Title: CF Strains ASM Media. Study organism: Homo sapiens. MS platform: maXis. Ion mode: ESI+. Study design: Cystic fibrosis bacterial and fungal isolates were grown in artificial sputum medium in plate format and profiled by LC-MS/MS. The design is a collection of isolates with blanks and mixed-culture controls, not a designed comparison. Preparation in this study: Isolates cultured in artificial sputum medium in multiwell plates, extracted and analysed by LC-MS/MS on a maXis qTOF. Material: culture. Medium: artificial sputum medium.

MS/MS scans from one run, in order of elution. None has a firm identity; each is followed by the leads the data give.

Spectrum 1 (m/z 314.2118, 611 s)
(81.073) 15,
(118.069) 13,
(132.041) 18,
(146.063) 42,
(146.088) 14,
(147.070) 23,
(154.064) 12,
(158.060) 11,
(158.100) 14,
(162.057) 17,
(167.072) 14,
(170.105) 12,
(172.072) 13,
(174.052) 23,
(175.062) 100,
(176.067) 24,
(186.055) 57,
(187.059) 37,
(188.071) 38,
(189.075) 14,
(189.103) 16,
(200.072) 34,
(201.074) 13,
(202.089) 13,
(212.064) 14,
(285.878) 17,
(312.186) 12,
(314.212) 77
Likely formula C20H27NO2 ([M+H]+, ion C20H28NO2+). Much of the strong signal is not assigned to this ion.

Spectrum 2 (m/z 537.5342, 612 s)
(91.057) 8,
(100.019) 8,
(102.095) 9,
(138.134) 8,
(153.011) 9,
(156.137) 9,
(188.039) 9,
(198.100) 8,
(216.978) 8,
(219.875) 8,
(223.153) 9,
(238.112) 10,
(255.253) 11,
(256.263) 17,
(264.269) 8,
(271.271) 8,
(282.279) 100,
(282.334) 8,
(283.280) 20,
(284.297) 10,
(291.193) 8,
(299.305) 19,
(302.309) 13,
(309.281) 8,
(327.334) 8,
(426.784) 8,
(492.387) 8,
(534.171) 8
Tentative composition C34H69N2O2+. This scan alone may not settle the call.
Chance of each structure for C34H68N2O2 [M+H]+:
- 0.14 N-[2-(hexadecanoylamino)ethyl]hexadecanamide, CCCCCCCCCCCCCCCC(=O)NCCNC(=O)CCCCCCCCCCCCCCC
- 0.86 none of these
Peak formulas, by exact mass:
- 256.263 C16H34NO+
- 264.269 C18H34N+
- 282.279 C18H36NO+
- 284.297 C18H38NO+
- 299.305 C18H39N2O+
- 309.281 C20H37O2+
- 327.334 C20H43N2O+

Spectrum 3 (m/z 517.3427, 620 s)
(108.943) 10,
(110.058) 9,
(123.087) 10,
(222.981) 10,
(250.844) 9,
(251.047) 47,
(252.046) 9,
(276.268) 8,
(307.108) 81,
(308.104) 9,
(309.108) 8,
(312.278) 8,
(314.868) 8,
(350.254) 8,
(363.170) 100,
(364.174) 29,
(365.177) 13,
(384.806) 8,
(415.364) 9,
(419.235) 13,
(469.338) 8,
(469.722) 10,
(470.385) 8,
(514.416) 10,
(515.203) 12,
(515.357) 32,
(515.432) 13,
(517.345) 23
Likely formula C31H49O4P ([M+H]+, ion C31H50O4P+). Likely class: Organic phosphoric acids and derivatives. This scan alone may not settle the call.
Chance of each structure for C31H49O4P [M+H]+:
- 0.13 CC(C)OP(=O)(Oc1ccc(C(C)(C)C)cc1C(C)(C)C)Oc1ccc(C(C)(C)C)cc1C(C)(C)C (in silico)
- 0.06 CCCOP(=O)(Oc1ccc(C(C)(C)C)cc1C(C)(C)C)Oc1ccc(C(C)(C)C)cc1C(C)(C)C (in silico)
- 0.81 none of these
Peak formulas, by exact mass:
- 251.047 C12H12O4P+
- 307.108 C16H20O4P+
- 363.170 C20H28O4P+
- 419.235 C24H36O4P+ (C7H14 lost)
- 517.345 precursor

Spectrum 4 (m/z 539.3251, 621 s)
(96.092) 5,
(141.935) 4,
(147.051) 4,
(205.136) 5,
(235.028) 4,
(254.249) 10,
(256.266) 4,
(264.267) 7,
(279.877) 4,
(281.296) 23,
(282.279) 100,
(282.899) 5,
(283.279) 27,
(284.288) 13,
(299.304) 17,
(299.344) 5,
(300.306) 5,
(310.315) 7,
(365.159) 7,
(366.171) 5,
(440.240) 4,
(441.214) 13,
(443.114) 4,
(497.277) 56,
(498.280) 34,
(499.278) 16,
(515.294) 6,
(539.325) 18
Tentative composition C31H49NaO4P+. This ion alone may not settle the call. Much of the strong signal is not assigned to this ion.

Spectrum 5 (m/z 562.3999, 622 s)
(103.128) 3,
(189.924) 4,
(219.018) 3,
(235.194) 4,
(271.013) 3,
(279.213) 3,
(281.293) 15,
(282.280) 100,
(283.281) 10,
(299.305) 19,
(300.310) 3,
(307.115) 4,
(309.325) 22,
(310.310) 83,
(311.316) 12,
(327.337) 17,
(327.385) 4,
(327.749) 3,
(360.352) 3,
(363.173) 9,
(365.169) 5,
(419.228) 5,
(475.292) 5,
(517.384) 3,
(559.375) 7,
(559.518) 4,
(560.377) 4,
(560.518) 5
Tentative composition C33H57NO4P+.
Chance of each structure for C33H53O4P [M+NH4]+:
- 0.12 bis(2,4-ditert-butylphenyl) pentyl phosphate, CCCCCOP(=O)(Oc1ccc(C(C)(C)C)cc1C(C)(C)C)Oc1ccc(C(C)(C)C)cc1C(C)(C)C
- 0.88 none of these
Peak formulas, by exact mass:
- 282.280 C18H36NO+
- 310.310 C20H40NO+
- 363.173 C20H28O4P+

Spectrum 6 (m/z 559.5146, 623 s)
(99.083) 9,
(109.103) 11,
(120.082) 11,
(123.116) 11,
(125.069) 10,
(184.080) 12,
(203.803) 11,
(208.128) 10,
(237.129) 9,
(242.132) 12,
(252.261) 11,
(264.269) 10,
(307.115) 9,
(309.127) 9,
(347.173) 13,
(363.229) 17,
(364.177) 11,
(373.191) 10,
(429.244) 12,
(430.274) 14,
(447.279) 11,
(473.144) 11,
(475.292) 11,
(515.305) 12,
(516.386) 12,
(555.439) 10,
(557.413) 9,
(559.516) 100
Ion formula C34H68N2NaO2+; adduct and structure open. This ion alone may not settle the call.

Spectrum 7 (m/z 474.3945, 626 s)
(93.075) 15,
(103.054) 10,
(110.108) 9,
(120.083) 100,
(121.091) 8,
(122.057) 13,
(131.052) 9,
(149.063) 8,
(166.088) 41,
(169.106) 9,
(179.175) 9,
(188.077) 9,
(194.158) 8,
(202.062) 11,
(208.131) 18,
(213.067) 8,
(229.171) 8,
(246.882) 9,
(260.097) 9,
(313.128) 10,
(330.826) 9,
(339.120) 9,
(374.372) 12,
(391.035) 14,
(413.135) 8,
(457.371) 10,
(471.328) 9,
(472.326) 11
Ion formula C30H52NO3+; adduct and structure open. Much of the strong signal is not assigned to this ion.

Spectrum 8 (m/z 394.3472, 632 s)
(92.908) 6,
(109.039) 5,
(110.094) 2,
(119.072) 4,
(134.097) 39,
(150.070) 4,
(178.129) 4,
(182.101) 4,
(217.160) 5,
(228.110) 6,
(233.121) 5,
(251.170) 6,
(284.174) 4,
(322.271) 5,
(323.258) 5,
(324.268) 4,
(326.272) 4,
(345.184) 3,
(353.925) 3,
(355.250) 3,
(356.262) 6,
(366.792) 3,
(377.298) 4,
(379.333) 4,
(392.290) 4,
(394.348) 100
Tentatively DODPA, CC(C)(C)CC(C)(C)c1ccc(Nc2ccc(C(C)(C)CC(C)(C)C)cc2)cc1 or a related isomer (C28H43N, [M+H]+).

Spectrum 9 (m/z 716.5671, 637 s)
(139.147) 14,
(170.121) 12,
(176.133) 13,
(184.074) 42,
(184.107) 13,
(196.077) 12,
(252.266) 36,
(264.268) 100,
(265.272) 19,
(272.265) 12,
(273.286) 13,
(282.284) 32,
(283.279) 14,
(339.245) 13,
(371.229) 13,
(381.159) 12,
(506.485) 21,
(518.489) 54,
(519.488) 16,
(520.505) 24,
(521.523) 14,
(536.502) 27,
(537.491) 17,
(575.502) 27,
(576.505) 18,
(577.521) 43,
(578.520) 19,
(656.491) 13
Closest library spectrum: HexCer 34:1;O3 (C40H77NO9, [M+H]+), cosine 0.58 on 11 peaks; too weak to name it. Mass differences fit C6H12O6 to 536.502. Fragments with one fitting formula: 139.147 C10H19+.

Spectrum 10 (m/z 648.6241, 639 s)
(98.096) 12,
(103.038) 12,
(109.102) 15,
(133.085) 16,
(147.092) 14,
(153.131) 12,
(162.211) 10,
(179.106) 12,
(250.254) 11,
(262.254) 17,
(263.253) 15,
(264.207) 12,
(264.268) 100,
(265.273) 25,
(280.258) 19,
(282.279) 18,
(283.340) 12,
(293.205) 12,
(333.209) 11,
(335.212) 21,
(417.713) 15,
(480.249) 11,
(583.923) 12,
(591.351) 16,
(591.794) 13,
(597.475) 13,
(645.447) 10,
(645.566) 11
Tentative composition C42H82NO3+. This scan alone may not settle the call.

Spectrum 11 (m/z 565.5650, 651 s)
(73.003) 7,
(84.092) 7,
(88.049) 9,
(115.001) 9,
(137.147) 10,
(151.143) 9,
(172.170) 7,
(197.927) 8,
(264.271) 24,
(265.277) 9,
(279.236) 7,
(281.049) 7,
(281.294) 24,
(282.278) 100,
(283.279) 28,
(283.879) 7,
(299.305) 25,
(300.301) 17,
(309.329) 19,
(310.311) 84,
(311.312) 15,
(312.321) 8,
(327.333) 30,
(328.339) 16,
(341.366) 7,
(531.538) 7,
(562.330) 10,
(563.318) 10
Tentative composition C36H73N2O2+.
Chance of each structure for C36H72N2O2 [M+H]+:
- 0.29 N-[2-(hexadecanoylamino)ethyl]octadecanamide, CCCCCCCCCCCCCCCCCC(=O)NCCNC(=O)CCCCCCCCCCCCCCC
- 0.07 N-[4-(hexadecanoylamino)butyl]hexadecanamide, CCCCCCCCCCCCCCCC(=O)NCCCCNC(=O)CCCCCCCCCCCCCCC
- 0.64 none of these
Peak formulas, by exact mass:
- 172.170 C10H22NO+
- 264.271 C18H34N+
- 281.294 C18H37N2+
- 282.278 C18H36NO+
- 299.305 C18H39N2O+
- 309.329 C20H41N2+
- 310.311 C20H40NO+

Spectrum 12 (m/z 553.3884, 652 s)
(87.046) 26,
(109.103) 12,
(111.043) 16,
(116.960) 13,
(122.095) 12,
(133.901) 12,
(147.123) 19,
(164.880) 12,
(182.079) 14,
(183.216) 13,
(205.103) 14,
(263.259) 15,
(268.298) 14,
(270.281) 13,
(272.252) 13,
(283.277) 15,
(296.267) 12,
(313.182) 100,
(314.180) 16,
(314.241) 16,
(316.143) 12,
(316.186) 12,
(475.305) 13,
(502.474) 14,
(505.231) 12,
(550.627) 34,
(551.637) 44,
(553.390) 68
Tentative composition C30H58NaO5S+. This scan alone may not settle the call. Much of the strong signal is not assigned to this ion.

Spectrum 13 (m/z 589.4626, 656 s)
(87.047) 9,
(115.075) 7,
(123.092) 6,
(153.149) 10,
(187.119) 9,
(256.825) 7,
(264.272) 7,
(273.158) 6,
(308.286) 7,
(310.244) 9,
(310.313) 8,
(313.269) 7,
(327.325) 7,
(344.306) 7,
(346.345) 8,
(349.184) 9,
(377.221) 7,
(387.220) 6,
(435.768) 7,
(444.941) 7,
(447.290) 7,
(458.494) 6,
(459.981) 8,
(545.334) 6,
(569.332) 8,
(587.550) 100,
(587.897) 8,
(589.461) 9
Fragments with one fitting formula: 123.092 C7H11N2+.

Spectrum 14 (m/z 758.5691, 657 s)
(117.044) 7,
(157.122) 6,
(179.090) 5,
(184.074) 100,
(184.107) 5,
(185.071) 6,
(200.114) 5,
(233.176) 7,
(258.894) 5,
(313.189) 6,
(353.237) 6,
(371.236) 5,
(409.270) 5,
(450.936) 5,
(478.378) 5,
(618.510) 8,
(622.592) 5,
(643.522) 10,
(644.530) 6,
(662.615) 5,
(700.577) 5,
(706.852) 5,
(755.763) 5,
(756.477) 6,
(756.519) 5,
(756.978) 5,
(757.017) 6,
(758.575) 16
Likely the lipid PC 34:2 (C42H80NO8P, [M+H]+).
Peak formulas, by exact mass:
- 157.122 C9H17O2+
- 179.090 C7H15O5+
- 233.176 C12H25O4+
- 409.270 C20H42O6P+
- 618.510 C38H68NO5+
- 643.522 C41H72O3P+
- 758.575 precursor

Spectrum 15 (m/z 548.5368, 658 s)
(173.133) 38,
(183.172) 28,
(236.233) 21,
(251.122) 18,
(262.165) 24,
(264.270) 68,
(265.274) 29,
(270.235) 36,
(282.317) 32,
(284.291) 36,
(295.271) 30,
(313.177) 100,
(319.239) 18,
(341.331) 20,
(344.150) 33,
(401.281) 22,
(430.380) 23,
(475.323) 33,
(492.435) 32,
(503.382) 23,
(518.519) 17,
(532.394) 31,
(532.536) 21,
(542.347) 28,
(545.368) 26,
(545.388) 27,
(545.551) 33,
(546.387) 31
Ion formula C36H70NO2+; adduct and structure open. This scan alone may not settle the call. Much of the strong signal is not assigned to this ion.
